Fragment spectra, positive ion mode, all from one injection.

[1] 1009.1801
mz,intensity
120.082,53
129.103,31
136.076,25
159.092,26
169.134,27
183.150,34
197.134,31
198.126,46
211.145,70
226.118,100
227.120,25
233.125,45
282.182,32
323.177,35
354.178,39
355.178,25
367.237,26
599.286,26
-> Low-mass fragments fit 120.082 C8H10N+. Possible markers: 120.082 (phenylalanine immonium). Formula: undetermined. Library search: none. It comes off at 5.4 min.

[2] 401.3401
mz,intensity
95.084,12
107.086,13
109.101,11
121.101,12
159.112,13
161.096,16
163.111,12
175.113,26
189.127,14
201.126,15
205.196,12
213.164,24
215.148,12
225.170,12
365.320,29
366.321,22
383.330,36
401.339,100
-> [M+H]+ of C27H44O2; probably 7-Oxocholesterol, CC(C)CCCC(C)C1CCC2C3C(=O)C=C4CC(O)CCC4(C)C3CCC12C or a near isomer. (p = 0.83). It comes off at 9.2 min.
Peak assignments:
- 401.339: C27H45O2+ precursor
- 383.330: C27H43O+ (H2O lost)
- 365.320: C27H41+ (2 H2O lost)
- 213.164: C16H21+ (C11H24O2 lost)
- 205.196: C15H25+ (C12H20O2 lost)
- 189.127: C13H17O+
- 175.113: C12H15O+
- 163.111: C11H15O+
- 161.096: C11H13O+
- 121.101: C9H13+
- 109.101: C8H13+
- 107.086: C8H11+
- 95.084: C7H11+
Candidates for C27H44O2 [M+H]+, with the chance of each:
- 7-Oxocholesterol, CC(C)CCCC(C)C1CCC2C3C(=O)C=C4CC(O)CCC4(C)C3CCC12C, p=0.41
- cholesta-5,7-dien-3beta,25-diol, CC(CCCC(C)(C)O)C1CCC2C3=CC=C4CC(O)CCC4(C)C3CCC21C, p=0.08
- 5.alpha.Cholest-7-ene-3.beta.ol-6-one, CC(C)CCCC(C)C1CCC2C3=CC(=O)C4CC(O)CCC4(C)C3CCC21C, p=0.07
- CCCCCCCCC1CCC2C3C(=O)C=C4CC(O)CCC4(C)C3CCC12C, p=0.06
- CC(C)CCCC(C)C1CCC2C3C(C=O)=C4CC(O)CCC4(C)C3CCC12C, p=0.05
- none of these, p=0.33

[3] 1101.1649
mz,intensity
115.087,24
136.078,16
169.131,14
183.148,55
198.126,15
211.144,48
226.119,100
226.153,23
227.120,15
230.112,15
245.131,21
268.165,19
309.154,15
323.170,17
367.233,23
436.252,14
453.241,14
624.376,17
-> Low-mass fragments fit 115.087 C5H11N2O+. Formula: undetermined. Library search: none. It comes off at 5.1 min.

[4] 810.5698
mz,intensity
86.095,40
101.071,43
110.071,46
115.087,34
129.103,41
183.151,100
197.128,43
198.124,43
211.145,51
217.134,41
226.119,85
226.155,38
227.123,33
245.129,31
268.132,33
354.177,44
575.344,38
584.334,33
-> Low-mass fragments fit 115.087 C5H11N2O+, 101.071 C4H9N2O+, 86.095 C5H12N+. Possible markers: 86.095 (leucine or isoleucine immonium). Formula: undetermined. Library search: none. It comes off at 5.0 min.

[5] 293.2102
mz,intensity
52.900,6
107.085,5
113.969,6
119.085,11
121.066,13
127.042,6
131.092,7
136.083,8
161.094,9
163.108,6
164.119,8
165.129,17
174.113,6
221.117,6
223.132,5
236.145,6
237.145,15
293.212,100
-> Composition C18H29O3+; not identified further. This scan alone may not settle the call. It comes off at 7.4 min.

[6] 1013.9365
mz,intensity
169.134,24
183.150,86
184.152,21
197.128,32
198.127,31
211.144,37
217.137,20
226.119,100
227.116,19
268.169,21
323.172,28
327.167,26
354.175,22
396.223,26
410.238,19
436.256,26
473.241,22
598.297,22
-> Formula: undetermined. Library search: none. It comes off at 5.4 min.

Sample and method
Source: Homo sapiens
MS platform: maXis
Sample: material: breast milk; method: RPLC positive mode, maXis impact HD
Title: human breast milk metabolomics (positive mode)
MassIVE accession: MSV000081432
